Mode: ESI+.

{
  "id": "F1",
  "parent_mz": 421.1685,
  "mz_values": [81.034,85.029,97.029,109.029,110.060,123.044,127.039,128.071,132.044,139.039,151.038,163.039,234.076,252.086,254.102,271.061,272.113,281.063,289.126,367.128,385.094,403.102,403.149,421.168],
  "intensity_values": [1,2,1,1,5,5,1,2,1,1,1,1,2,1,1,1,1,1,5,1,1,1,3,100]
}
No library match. No formula scored well. Precursor loses C5H8O4 to 289.126. Small ions: 139.039 C7H7O3+, 132.044 C8H6NO+, 128.071 C6H10NO2+, 127.039 C6H7O3+, 123.044 C7H7O2+, 110.060 C6H8NO+, 97.029 C5H5O2+, 85.029 C4H5O2+. CE 27.5.

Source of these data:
Source given for the study: Taxus wallichiana var. chinensis
Acquired on: Q Exactive
Project: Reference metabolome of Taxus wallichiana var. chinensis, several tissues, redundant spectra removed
